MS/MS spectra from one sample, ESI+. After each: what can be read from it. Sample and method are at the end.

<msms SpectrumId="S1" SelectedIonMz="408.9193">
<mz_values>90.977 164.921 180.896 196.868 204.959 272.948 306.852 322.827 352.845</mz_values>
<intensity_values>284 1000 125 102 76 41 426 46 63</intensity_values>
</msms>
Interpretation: Reads as inorganic or metal-containing ion. Estimated probability 0.80. Observed at 0.6 min.

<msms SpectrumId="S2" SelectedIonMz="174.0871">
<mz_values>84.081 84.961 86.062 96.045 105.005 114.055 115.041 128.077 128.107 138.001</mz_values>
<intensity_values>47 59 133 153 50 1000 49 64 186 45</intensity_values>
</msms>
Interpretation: Low-mass fragments fit 114.055 C5H8NO2+, 96.045 C5H6NO+. No formula scored well. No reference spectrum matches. Observed at 0.7 min.

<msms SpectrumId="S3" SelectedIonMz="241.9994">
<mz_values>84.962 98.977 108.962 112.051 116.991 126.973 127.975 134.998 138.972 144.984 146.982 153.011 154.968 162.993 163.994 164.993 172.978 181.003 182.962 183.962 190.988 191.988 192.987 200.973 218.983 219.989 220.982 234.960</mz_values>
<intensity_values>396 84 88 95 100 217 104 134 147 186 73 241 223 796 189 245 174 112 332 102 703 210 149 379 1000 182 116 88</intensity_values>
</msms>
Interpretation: Reads as inorganic or metal-containing ion. Estimated probability 0.80. Observed at 0.8 min.

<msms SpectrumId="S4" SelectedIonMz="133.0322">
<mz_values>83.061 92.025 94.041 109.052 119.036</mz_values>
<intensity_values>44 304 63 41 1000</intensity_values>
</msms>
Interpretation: No formula scored well. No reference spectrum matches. Observed at 0.9 min.

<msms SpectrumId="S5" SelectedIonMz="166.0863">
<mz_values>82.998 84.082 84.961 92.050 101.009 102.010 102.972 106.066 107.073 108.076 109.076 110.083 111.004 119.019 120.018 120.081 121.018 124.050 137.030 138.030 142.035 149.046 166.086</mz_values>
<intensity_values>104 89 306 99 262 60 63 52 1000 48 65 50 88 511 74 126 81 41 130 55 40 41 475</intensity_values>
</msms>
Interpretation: Neutral losses: CH2O2 to 120.081. Ion formula probably C9H12NO2+. This spectrum alone may not be enough to confirm it. Observed at 0.9 min.

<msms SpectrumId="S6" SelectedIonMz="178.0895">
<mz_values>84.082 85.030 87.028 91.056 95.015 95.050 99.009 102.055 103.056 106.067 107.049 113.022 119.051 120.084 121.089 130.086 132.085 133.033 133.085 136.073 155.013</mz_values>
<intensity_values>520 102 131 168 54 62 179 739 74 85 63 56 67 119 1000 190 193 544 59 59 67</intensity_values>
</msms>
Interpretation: Neutral losses: C2H7N to 133.033, CH2O2 to 132.085, CH4S to 130.086. Likely formula C7H15NO2S ([M+H]+, ion C7H16NO2S+). This spectrum alone may not be enough to confirm it. Estimated probability 0.70. Observed at 1.0 min.
Candidates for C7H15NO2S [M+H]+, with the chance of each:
- 2-(dimethylamino)-4-methylsulfanylbutanoic acid, CSCCC(C(=O)O)N(C)C: 0.25
- 2-(ethylamino)-4-methylsulfanylbutanoic acid, CCNC(CCSC)C(=O)O: 0.05
- something else: 0.70

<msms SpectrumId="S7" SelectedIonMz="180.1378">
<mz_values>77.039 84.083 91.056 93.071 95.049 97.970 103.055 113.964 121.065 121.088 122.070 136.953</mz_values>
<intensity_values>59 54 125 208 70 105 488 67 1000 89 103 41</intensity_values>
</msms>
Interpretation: Neutral losses: C3H9N to 121.065. Ion formula probably C11H18NO+. This spectrum alone may not be enough to confirm it. Estimated probability 0.65. Observed at 1.3 min.
Candidates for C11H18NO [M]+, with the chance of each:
- Candicine, C[N+](C)(C)CCc1ccc(O)cc1: 0.44
- something else: 0.56

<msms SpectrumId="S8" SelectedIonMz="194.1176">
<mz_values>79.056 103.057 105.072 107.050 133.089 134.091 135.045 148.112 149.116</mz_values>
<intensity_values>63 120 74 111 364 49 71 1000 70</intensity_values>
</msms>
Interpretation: Neutral losses: CH2O2 to 148.112. Ion formula probably C11H16NO2+. This spectrum alone may not be enough to confirm it. Estimated probability 0.84. Observed at 2.7 min.

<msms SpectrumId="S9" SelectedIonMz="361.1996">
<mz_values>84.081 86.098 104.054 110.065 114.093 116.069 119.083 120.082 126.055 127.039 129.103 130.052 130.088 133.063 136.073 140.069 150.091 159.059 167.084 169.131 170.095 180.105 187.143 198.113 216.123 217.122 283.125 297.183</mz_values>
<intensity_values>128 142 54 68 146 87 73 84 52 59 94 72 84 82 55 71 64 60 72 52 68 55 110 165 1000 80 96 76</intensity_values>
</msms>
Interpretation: Low-mass fragments fit 129.103 C6H13N2O+, 127.039 C6H7O3+, 126.055 C6H8NO2+, 84.081 C5H10N+. No formula scored well. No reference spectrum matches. Observed at 3.3 min.

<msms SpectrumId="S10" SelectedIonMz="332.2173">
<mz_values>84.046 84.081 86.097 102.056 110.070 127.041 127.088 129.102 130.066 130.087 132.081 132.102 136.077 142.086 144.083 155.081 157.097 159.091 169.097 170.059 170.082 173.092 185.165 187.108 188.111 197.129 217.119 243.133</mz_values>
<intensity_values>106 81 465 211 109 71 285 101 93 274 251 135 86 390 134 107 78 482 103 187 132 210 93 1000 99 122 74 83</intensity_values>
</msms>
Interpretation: Ion formula probably C15H30N3O5+. A better scan would help confirm this. Estimated probability 0.65. Observed at 3.3 min.

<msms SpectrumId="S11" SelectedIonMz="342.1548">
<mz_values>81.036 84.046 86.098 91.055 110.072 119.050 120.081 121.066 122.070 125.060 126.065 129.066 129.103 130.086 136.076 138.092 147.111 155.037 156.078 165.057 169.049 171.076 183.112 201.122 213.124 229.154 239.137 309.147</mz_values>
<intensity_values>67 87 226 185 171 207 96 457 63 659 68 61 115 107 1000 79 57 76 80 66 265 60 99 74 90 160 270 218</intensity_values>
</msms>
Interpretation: Ion formula probably C16H24NO7+. Estimated probability 0.53. Observed at 3.3 min.

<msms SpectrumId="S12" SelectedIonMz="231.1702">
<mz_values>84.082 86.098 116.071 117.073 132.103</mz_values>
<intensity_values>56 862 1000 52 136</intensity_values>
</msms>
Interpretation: Ion formula probably C11H23N2O3+. This spectrum alone may not be enough to confirm it. Estimated probability 0.79. Observed at 3.4 min.

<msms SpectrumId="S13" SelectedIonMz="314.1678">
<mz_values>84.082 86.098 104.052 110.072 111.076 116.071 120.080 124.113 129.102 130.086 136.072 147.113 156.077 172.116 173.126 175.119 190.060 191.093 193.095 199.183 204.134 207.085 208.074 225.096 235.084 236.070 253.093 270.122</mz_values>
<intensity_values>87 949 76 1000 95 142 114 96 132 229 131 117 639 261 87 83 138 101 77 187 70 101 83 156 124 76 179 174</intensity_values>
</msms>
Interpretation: Low-mass fragments fit 147.113 C6H15N2O2+, 116.071 C5H10NO2+. No formula scored well. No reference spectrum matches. Observed at 3.5 min.

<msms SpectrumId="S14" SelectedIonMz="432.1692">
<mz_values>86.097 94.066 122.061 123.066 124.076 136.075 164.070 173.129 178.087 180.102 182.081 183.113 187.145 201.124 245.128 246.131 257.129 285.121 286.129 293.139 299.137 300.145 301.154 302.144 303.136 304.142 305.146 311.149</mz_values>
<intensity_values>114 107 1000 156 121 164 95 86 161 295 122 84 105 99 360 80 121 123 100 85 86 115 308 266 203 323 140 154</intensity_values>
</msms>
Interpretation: Low-mass fragments fit 173.129 C8H17N2O2+, 124.076 C7H10NO+, 122.061 C7H8NO+. No formula scored well. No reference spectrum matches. Observed at 3.5 min.

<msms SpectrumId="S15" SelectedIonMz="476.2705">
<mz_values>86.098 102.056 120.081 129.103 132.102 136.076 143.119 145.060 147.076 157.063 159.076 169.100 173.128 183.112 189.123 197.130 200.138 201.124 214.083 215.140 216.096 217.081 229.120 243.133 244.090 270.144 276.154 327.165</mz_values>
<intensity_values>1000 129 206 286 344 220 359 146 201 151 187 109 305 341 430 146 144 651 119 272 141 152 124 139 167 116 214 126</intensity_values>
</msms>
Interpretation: Low-mass fragments fit 159.076 C6H11N2O3+, 136.076 C8H10NO+, 129.103 C6H13N2O+, 120.081 C8H10N+. No formula scored well. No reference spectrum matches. Observed at 3.7 min.

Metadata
Organism or sample type: Kyphosus cinerascens
Acquired on: maXis
Preparation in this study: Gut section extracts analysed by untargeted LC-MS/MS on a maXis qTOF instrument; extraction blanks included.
Material: hindgut
Treatment: wild diet
Setting: wild-caught
Dataset: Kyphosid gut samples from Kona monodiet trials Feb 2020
Tags: fish, seaweed, digestion, metabolomics
MassIVE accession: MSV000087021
